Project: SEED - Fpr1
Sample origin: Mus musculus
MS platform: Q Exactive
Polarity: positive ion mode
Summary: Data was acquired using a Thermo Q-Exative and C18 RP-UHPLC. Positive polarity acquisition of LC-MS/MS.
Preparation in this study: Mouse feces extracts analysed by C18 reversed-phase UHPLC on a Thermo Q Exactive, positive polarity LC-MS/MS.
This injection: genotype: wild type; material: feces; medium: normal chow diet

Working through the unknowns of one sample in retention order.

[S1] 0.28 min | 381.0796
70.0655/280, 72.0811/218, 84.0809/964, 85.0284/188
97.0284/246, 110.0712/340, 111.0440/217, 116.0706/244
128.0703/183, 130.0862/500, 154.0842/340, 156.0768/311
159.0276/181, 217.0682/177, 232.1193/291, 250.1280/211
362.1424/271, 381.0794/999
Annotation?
Fragments with one fitting formula: 116.0706 C5H10NO2+, 110.0712 C5H8N3+, 85.0284 C4H5O2+, 84.0809 C5H10N+, 72.0811 C4H10N+, 70.0655 C4H8N+. Commonly read as 110.0712 (histidine immonium), 84.0809 (lysine or pipecolate immonium), 70.0655 (proline immonium), though other structures fit. No formula scored well. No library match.

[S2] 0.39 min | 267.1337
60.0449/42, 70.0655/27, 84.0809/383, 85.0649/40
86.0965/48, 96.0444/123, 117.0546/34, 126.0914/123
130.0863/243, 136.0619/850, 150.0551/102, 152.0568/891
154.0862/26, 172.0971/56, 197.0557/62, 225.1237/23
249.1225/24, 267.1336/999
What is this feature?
Composition C13H19N2O4+; not identified further. A better scan would help confirm this.

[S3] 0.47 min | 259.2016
70.0655/305 [C4H8N+], 72.0811/187 [C4H10N+], 84.0446/118 [C4H6NO+], 84.0809/815 [C5H10N+]
86.0965/662 [C5H12N+], 114.0665/102, 116.0706/187 [C5H10NO2+], 126.0914/137 [C7H12NO+]
128.0708/123 [C6H10NO2+], 129.1024/117 [C6H13N2O+], 130.0863/478 [C6H12NO2+], 157.1340/161 [C8H17N2O+]
178.0501/152, 206.0448/295, 214.1433/119 [C11H20NO3+], 224.0557/131
242.0657/145, 259.2013/999 [C13H27N2O3+ (precursor)]
Which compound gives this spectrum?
Ion formula probably C13H27N2O3+. The call may need more than this one scan.

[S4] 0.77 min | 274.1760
70.0656/226 [C4H8N+], 72.0808/409 [C4H10N+], 84.0808/333 [C5H10N+], 84.9597/314
86.0966/614 [C5H12N+], 111.0440/152 [C6H7O2+], 115.0865/333 [C5H11N2O+], 121.0648/954 [C8H9O+]
129.1022/826 [C6H13N2O+], 132.1018/163 [C6H14NO2+], 133.0318/277, 144.0654/155 [C6H10NO3+]
157.0427/599, 161.0919/260 [C6H13N2O3+], 204.9327/292, 214.9176/245
232.9279/999, 250.9378/513
What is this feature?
C12H24N3O4+; most likely C12H23N3O4 as [M+H]+. No structure assigned. A better scan would help confirm this.
Possible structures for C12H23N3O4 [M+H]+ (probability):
Val-Gly-Val, CC(C)C(N)C(=O)NCC(=O)NC(C(=O)O)C(C)C (0.31)
Gly-Val-Val, CC(C)C(NC(=O)C(NC(=O)CN)C(C)C)C(=O)O (0.03)
not listed (0.66)

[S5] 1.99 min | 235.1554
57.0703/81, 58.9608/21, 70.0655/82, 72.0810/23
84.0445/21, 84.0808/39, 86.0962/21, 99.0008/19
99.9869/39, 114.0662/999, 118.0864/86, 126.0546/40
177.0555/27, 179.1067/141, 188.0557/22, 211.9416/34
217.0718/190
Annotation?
Fragments with one fitting formula: 70.0655 C4H8N+, 57.0703 C4H9+. Candidate ion formulas, none certain: C12H19N4O+, score 0.09. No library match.

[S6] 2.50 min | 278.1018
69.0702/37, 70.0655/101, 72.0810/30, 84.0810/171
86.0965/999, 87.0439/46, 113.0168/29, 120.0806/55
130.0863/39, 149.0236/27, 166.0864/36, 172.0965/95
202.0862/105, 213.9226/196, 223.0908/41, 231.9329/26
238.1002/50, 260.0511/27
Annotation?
Ion formula probably C14H16NO5+.

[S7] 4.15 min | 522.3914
72.0812/238 [C4H10N+], 84.0806/446 [C5H10N+], 98.0602/382 [C5H8NO+], 114.0914/661 [C6H12NO+]
115.0867/999 [C5H11N2O+], 131.1178/793 [C6H15N2O+], 145.1016/125 [C11H13+], 148.0037/223
161.1335/207, 337.2520/264, 425.1979/122, 443.3619/253 [C28H47N2O2+]
451.3335/232 [C29H43N2O2+], 469.3427/398 [C29H45N2O3+], 485.3740/245, 486.3772/245
487.3527/138 [C29H47N2O4+], 505.3652/376 [C29H49N2O5+]
What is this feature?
C29H52N3O5+; most likely C29H51N3O5 as [M+H]+. No structure assigned. Class: Steroids and steroid derivatives.
Possible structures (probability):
CC(CCC(=O)NCCCCNC(N)=O)C1CCC2C3C(O)C(O)C4CC(O)CCC4(C)C3CCC12C as [M+H]+ (0.43)
C=CC(=O)NCCNC(=O)CCC(C)C1CCC2C3C(O)CC4CC(O)CCC4(C)C3CC(O)C12C as [M+NH4]+ (0.04)
not listed (0.53)

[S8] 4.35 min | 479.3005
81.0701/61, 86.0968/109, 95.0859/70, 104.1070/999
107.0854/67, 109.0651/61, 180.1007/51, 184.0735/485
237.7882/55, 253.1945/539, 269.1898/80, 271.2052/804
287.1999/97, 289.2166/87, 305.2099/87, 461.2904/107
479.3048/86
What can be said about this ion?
Precursor loses H2O to 461.2904. Fragments with one fitting formula: 109.0651 C7H9O+, 107.0854 C8H11+, 104.1070 C5H14NO+, 95.0859 C7H11+, 86.0968 C5H12N+, 81.0701 C6H9+. Commonly read as 104.1070 (choline), though other structures fit. Candidate ion formulas, none certain: C28H39N4O3+, score 0.22. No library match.

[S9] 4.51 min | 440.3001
62.0605/43, 81.0702/43 [C6H9+], 93.0701/44 [C7H9+], 95.0856/107 [C7H11+]
107.0854/42 [C8H11+], 117.0334/105 [C8H5O+], 142.0270/43, 145.0287/403 [C9H5O2+]
145.1012/34, 147.1167/33, 159.1169/55 [C12H15+], 173.1334/45 [C13H17+]
175.1479/40 [C13H19+], 177.0548/999 [C10H9O3+], 178.0580/99, 185.1329/31
325.1071/94, 387.2537/46 [C24H35O4+]
Which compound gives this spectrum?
Ion formula probably C24H42NO6+.

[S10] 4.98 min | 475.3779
95.0854/696 [C7H11+], 105.0700/595 [C8H9+], 107.0855/822 [C8H11+], 109.1013/636 [C8H13+]
119.0856/768 [C9H11+], 133.1014/546 [C10H13+], 135.1169/581 [C10H15+], 145.1017/575 [C11H13+]
147.1168/716 [C11H15+], 149.0963/999 [C10H13O+], 159.1170/606 [C12H15+], 161.1322/528 [C12H17+]
173.1326/756 [C13H17+], 175.1487/725 [C13H19+], 177.1639/655 [C13H21+], 187.1490/778 [C14H19+]
189.1640/582 [C14H21+], 233.1899/588 [C16H25O+]
Best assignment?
Likely Soyasapogenol A, CC1(C)CC2C3=CCC4C5(C)CCC(O)C(C)(CO)C5CCC4(C)C3(C)CCC2(C)C(O)C1O or a close isomer (C30H50O4, [M+H]+).
Possible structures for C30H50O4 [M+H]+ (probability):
Soyasapogenol A, CC1(C)CC2C3=CCC4C5(C)CCC(O)C(C)(CO)C5CCC4(C)C3(C)CCC2(C)C(O)C1O (0.32)
23-Hydroxylongispinogenin, CC1(C)CCC2(CO)C(O)CC3(C)C(=CCC4C5(C)CCC(O)C(C)(CO)C5CCC43C)C2C1 (0.04)
Myrotheol B, CC(C)C1CC(O)C2C1(C)CCC1(C)C3C(=CCC21C)C1(CO)CCC(O)C(C)(C)C1CC3O (0.03)
not listed (0.61)

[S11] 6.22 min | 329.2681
67.0545/460 [C5H7+], 69.0701/203 [C5H9+], 79.0545/158 [C6H7+], 81.0700/923 [C6H9+]
83.0856/167 [C6H11+], 95.0855/999 [C7H11+], 107.0857/229 [C8H11+], 109.1012/642 [C8H13+]
121.1014/273 [C9H13+], 123.1168/442 [C9H15+], 133.1011/186 [C10H13+], 135.1169/242 [C10H15+]
145.1017/141 [C11H13+], 147.1166/148 [C11H15+], 161.1322/178 [C12H17+], 243.2112/144 [C18H27+]
261.2213/254 [C18H29O+], 279.2315/667 [C18H31O2+]
Identity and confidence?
C19H37O4+; most likely C19H36O4 as [M+H]+. No structure assigned.

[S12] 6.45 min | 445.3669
57.0703/647 [C4H9+], 95.0856/647 [C7H11+], 107.0855/547 [C8H11+], 109.1012/496 [C8H13+]
119.0855/581 [C9H11+], 121.1011/475 [C9H13+], 159.1167/614 [C12H15+], 175.1486/580 [C13H19+]
177.1647/529 [C13H21+], 189.1639/639 [C14H21+], 193.1584/585 [C13H21O+], 199.0732/999
215.1793/632 [C16H23+], 219.1745/959 [C15H23O+], 233.1897/703 [C16H25O+], 299.1604/575
409.3455/679 [C29H45O+], 427.3566/680 [C29H47O2+]
Identity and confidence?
C29H49O3+; most likely C29H48O3 as [M+H]+. No structure assigned.
